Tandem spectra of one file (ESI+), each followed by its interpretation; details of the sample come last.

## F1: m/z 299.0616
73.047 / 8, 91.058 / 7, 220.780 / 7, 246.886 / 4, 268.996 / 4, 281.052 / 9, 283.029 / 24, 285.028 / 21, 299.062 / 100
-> Reads as metal adduct ion. tR 1.1 min.

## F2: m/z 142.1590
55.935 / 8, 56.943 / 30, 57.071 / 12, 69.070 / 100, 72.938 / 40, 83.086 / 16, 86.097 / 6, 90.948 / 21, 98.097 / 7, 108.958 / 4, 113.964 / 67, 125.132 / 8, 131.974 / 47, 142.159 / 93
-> Ion formula C9H20N+; adduct and structure open. tR 0.4 min.

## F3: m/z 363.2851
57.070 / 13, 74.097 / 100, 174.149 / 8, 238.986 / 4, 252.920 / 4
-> Fragments with one fitting formula: 74.097 C4H12N+, 57.070 C4H9+. Candidate ion formulas, none certain: C18H39N2O5+ (score 0.43, explains 66%). tR 2.2 min.

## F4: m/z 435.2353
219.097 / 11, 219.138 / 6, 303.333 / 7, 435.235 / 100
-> Best ion formula, uncertain: C22H36NaO7+. This ion alone may not settle the call. tR 4.1 min.

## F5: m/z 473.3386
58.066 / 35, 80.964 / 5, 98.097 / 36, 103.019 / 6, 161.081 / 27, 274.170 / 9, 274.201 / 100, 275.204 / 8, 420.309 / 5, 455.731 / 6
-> Fragments with one fitting formula: 161.081 C7H13O4+, 98.097 C6H12N+. tR 0.4 min.

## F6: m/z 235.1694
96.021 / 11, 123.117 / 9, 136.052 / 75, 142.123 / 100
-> Best ion formula, uncertain: C15H23O2+. Much of the strong signal is not assigned to this ion. tR 3.0 min.

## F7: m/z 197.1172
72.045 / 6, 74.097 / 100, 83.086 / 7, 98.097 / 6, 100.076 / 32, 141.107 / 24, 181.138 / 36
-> Best ion formula, uncertain: C11H17O3+. This ion alone may not settle the call. Much of the strong signal is not assigned to this ion. tR 0.5 min.

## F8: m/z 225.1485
109.065 / 100 C7H9O+, 121.101 / 17 C9H13+, 147.080 / 25 C10H11O+ (C3H10O2 lost), 147.117 / 15 C11H15+ (C2H6O3 lost), 149.096 / 18 C10H13O+ (C3H8O2 lost), 151.972 / 16, 163.112 / 96 C11H15O+ (C2H6O2 lost), 165.127 / 16, 171.116 / 16, 189.127 / 39, 207.138 / 34 C13H19O2+ (H2O lost), 225.147 / 18 C13H21O3+ precursor
-> C13H21O3+; most likely C13H20O3 as [M+H]+. No structure assigned. tR 2.3 min.

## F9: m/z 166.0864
81.058 / 5, 82.066 / 51 C5H8N+ (C4H4O2 lost), 97.984 / 2, 110.097 / 20 C7H12N+ (C2O2 lost), 115.964 / 6, 120.081 / 3 C8H10N+ (CH2O2 lost), 124.086 / 2, 133.975 / 3, 138.091 / 5 C8H12NO+ (CO lost), 139.982 / 4, 142.967 / 9, 142.979 / 3, 148.076 / 3 C9H10NO+ (H2O lost), 151.062 / 3, 166.086 / 100 C9H12NO2+ precursor
-> Best ion formula, uncertain: C9H12NO2+. This spectrum alone may not be enough to confirm it. tR 3.0 min.

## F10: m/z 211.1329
69.071 / 5 C5H9+, 71.050 / 18 C4H7O+, 95.086 / 5 C7H11+, 111.044 / 15 C6H7O2+, 123.081 / 100 C8H11O+ (C4H8O2 lost), 123.117 / 6 C9H15+ (C3H4O3 lost), 125.096 / 16 C8H13O+ (C4H6O2 lost), 141.091 / 6 C8H13O2+ (C4H6O lost), 151.112 / 14 C10H15O+ (C2H4O2 lost), 153.091 / 81 C9H13O2+ (C3H6O lost), 165.127 / 11 C11H17O+ (CH2O2 lost), 193.123 / 7 C12H17O2+ (H2O lost), 193.159 / 4, 204.200 / 4, 211.133 / 89 C12H19O3+ precursor
-> C12H19O3+; most likely C12H18O3 as [M+H]+. No structure assigned. tR 3.2 min.

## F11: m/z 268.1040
74.097 / 22, 136.062 / 100 C5H6N5+
-> C10H14N5O4+; most likely C10H13N5O4 as [M+H]+. No structure assigned. tR 0.5 min.
Structure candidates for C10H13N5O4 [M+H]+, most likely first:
12% 2-(hydroxymethyl)-5-(2-imino-1H-purin-9-yl)oxolane-3,4-diol, N=c1nc2c(c[nH]1)ncn2C1OC(CO)C(O)C1O
8% Adenosine, Nc1ncnc2c1ncn2C1OC(CO)C(O)C1O
4% 2-(6-aminopurin-9-yl)oxane-3,4,5-triol, Nc1ncnc2c1ncn2C1OCC(O)C(O)C1O
76% something else

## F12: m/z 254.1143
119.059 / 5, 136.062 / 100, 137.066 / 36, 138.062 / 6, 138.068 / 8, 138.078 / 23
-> Fragments with one fitting formula: 138.078 C5H8N5+, 136.062 C5H6N5+. Commonly read as 136.062 (protonated adenine), though other structures fit. tR 0.4 min.

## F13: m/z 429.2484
52.985 / 5, 57.070 / 7 C4H9+, 83.049 / 8 C5H7O+, 91.058 / 13, 133.065 / 67 C9H9O+, 153.055 / 8 C8H9O3+, 181.050 / 17 C9H9O4+, 191.107 / 14 C12H15O2+, 209.117 / 55 C12H17O3+, 237.112 / 100 C13H17O4+, 273.018 / 5, 303.341 / 6, 316.248 / 5, 355.175 / 7 C18H27O7+ (C4H10O lost), 411.237 / 14
-> Best ion formula, uncertain: C22H37O8+. tR 4.0 min.

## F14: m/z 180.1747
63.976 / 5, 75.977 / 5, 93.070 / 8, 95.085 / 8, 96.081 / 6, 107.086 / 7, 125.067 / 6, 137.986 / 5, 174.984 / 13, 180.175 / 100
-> Ion formula C12H22N+; adduct and structure open. May be an in-source fragment. tR 3.7 min.

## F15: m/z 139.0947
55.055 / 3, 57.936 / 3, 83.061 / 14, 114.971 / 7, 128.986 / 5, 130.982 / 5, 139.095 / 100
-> Not annotated. tR 0.4 min.

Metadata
Species: Synechococcus elongatus
Mass spectrometer: Q Exactive HF
Run details: extract: ethyl acetate, resuspended in 50% methanol; treatment: no protein control; material: cell extract; genotype: cutA knockout
Data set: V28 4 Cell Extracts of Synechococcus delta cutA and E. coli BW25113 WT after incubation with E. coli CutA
Tags: Pulldown, CutA
